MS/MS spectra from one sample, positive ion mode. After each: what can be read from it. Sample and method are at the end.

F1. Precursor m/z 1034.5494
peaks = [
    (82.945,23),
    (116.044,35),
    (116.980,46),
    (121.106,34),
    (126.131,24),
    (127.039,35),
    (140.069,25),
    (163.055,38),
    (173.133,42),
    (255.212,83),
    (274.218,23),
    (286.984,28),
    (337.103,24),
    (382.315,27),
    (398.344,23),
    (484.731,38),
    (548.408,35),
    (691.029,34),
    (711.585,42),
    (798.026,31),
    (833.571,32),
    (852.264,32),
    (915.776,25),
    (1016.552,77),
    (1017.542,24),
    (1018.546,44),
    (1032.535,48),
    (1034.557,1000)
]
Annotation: Composition C50H84NO21+; not identified further. This scan alone may not settle the call. Retention time: 3.5 min.

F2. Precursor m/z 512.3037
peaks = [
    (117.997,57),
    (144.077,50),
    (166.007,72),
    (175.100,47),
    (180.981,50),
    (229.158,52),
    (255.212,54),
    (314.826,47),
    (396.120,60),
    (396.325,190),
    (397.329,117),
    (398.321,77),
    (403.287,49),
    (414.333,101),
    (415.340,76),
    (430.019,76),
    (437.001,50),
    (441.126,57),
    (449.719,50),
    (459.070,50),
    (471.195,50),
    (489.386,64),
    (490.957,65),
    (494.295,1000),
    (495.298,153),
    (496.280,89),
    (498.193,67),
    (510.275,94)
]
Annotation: Tentative composition C27H46NO6S+. Retention time: 3.4 min.

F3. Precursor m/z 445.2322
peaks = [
    (94.046,19),
    (105.036,23),
    (122.034,22),
    (137.059,225,"C8H9O2+"),
    (163.040,42),
    (179.929,23),
    (180.072,34),
    (199.095,21),
    (207.110,18),
    (217.844,18),
    (224.879,17),
    (241.938,19),
    (250.146,228,"C17H18N2+•"),
    (250.968,19),
    (251.148,56),
    (267.170,375,"C14H23N2O3+"),
    (268.174,73),
    (300.086,19,"C16H14NO5+"),
    (320.949,19),
    (323.138,20),
    (344.263,20),
    (383.734,26),
    (394.954,20),
    (395.064,24),
    (401.096,21),
    (406.072,19),
    (408.809,20),
    (445.233,1000,"precursor")
]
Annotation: C24H33N2O6+; most likely C24H32N2O6 as [M+H]+. No structure assigned. (p = 0.79). Retention time: 3.1 min.
Possible structures for C24H32N2O6 [M+H]+ (probability): JBIR-94, COc1cc(CCC(=O)NCCCCNC(=O)CCc2ccc(O)c(OC)c2)ccc1O 0.39; none of these 0.61

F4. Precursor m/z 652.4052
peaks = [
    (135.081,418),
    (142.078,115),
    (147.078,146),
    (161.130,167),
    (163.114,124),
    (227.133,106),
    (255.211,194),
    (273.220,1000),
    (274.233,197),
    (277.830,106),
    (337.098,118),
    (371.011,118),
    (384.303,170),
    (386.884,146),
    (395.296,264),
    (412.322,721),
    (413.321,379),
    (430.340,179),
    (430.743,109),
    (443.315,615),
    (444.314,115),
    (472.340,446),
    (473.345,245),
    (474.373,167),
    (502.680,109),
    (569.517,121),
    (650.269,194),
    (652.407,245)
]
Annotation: Tentative composition C35H58NO10+. Retention time: 3.5 min.

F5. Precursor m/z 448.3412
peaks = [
    (100.077,11),
    (128.072,36),
    (131.089,11),
    (135.123,11),
    (147.117,13),
    (159.118,12),
    (161.132,100,"C12H17+"),
    (163.118,16),
    (165.093,11),
    (174.138,12),
    (178.120,13),
    (187.147,12),
    (226.049,12),
    (255.212,25),
    (273.218,68),
    (274.225,12),
    (301.105,10),
    (323.755,12),
    (386.159,13),
    (407.117,14),
    (428.318,99),
    (429.327,19),
    (430.331,1000,"C27H44NO3+ loss of H2O"),
    (431.288,19),
    (431.336,287),
    (432.345,74),
    (448.342,493,"precursor")
]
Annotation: Composition C27H46NO4+; not identified further. This scan alone may not settle the call. (p = 0.93). Retention time: 3.5 min.

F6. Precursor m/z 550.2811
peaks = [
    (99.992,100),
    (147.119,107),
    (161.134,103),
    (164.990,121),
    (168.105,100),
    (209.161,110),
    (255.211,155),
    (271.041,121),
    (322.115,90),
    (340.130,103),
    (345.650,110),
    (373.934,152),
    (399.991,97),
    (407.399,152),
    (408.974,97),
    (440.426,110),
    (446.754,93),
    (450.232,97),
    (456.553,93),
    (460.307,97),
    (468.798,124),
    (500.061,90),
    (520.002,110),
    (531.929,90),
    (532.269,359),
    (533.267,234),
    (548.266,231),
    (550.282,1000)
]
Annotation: Tentative composition C27H45NNaO7S+. This ion alone may not settle the call. Retention time: 3.3 min.

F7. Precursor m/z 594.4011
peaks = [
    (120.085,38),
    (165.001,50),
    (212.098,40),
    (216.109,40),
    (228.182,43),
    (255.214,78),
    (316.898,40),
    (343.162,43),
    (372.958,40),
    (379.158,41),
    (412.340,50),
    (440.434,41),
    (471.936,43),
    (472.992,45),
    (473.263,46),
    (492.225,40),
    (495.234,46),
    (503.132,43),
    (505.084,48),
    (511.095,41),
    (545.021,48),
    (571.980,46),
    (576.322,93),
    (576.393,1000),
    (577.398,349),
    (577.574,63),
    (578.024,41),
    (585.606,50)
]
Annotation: Composition C33H56NO8+; not identified further. This scan alone may not settle the call. Retention time: 3.0 min.

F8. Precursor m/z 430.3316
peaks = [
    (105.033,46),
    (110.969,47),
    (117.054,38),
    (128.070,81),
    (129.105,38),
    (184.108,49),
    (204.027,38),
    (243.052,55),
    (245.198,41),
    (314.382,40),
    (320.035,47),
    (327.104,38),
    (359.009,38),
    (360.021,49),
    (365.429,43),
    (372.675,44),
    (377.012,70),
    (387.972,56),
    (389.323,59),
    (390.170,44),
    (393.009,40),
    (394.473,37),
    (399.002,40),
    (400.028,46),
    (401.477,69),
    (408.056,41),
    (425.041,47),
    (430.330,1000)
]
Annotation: Tentative composition C27H44NO3+. Retention time: 3.7 min.

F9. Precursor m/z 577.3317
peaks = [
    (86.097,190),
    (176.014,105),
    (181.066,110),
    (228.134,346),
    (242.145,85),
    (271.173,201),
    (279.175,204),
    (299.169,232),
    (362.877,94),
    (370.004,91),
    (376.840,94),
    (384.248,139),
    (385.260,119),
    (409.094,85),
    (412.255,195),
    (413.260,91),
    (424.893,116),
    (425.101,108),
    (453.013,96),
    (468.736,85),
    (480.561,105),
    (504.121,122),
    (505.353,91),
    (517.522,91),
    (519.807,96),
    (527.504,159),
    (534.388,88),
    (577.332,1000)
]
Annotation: Tentative composition C28H45N6O7+. This scan alone may not settle the call. Retention time: 3.1 min.

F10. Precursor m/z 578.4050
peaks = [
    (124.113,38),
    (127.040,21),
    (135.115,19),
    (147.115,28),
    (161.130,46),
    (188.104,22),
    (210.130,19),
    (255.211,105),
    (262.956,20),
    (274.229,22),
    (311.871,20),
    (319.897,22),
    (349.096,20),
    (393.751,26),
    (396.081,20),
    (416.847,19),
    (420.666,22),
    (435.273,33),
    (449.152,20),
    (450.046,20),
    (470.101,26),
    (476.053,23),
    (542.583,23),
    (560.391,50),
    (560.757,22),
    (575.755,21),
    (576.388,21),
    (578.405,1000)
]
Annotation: Tentative composition C33H56NO7+. Retention time: 3.5 min.

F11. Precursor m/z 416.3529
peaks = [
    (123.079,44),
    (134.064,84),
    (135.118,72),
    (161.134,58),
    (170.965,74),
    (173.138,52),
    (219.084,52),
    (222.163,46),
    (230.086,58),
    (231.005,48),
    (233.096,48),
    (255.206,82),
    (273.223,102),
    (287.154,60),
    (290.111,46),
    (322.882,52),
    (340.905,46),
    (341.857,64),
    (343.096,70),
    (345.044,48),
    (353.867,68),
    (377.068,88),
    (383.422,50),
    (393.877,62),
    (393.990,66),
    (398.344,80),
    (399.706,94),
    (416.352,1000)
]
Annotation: Tentative composition C27H46NO2+. This scan alone may not settle the call. Retention time: 3.5 min.

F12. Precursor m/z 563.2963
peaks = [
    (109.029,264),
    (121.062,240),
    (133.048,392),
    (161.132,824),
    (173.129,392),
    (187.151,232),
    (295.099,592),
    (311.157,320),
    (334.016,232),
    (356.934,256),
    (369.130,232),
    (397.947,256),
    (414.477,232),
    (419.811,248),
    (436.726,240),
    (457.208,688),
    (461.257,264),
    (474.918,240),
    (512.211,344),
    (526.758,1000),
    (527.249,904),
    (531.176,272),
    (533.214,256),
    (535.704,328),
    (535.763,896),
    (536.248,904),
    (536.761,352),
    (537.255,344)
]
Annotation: Fragments with one fitting formula: 173.129 C8H17N2O2+, 161.132 C12H17+, 109.029 C6H5O2+. Retention time: 3.2 min.

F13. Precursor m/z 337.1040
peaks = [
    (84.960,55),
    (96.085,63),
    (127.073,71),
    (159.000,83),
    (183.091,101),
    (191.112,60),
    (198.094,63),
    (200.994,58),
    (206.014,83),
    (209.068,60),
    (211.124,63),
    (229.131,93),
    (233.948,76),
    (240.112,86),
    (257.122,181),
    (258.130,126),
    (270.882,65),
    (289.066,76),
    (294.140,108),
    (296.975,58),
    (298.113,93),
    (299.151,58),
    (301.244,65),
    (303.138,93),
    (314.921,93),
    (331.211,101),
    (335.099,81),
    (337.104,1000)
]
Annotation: Tentative composition C18H18NaO5+. This ion alone may not settle the call. Retention time: 3.3 min.

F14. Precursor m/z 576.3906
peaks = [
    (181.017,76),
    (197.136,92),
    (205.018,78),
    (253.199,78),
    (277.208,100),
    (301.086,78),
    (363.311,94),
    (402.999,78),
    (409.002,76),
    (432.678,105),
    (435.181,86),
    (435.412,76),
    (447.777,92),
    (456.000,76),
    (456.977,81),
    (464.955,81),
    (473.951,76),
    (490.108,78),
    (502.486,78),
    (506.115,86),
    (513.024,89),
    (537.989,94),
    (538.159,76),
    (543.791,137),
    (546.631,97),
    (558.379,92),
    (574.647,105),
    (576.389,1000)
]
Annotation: Tentative composition C33H54NO7+. This scan alone may not settle the call. Retention time: 3.4 min.

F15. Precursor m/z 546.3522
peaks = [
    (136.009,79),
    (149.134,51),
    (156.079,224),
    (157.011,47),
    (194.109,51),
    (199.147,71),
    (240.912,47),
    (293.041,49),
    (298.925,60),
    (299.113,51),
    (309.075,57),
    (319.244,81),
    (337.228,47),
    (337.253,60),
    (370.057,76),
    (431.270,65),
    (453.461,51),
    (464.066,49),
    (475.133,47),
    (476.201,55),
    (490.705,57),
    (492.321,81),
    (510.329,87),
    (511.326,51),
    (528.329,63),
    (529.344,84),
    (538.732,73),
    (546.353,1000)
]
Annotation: Composition C30H48N3O6+; not identified further. This scan alone may not settle the call. Retention time: 3.7 min.

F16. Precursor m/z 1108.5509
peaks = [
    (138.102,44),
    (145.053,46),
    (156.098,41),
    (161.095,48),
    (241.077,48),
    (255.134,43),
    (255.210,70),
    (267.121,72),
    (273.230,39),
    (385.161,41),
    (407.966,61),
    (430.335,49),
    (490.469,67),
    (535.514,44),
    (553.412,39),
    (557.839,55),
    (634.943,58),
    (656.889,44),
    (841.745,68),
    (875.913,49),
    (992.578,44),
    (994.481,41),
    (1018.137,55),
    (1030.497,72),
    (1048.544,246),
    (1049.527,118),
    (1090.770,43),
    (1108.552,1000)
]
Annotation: Tentative composition C52H86NO24+. This scan alone may not settle the call. Retention time: 3.2 min.

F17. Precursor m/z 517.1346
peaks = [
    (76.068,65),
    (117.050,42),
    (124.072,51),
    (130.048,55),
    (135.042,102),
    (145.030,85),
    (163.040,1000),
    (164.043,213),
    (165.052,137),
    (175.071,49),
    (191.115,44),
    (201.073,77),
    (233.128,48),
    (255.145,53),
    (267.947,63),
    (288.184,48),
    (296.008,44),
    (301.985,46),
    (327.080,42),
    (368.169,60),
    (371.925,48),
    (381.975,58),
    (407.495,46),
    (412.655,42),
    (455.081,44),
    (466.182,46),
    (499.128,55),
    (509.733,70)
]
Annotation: Composition C25H25O12+; not identified further. Retention time: 3.1 min.

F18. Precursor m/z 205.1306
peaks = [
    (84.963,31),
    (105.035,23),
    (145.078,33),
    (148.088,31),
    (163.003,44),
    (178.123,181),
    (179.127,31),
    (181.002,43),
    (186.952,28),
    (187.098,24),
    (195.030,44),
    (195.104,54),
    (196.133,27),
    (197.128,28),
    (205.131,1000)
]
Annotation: Composition C10H18N2NaO+; not identified further. This scan alone may not settle the call. Retention time: 3.0 min.

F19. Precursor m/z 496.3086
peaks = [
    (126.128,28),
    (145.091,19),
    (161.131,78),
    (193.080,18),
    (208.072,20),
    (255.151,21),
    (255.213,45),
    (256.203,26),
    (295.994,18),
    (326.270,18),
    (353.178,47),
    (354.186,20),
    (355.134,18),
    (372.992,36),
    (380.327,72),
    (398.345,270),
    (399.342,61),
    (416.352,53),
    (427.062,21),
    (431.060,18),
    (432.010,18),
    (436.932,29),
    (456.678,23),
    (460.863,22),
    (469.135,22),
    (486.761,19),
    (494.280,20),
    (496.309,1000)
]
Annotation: Tentative composition C27H46NO5S+. Retention time: 3.8 min.

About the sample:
Species: Homo sapiens
Mass spectrometer: impact
Clinical group: healthy
Extract: ethanol-water (9:1)
Method: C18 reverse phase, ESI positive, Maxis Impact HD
Time: day 24
Material: feces
Title: Malawi Legume Study
MassIVE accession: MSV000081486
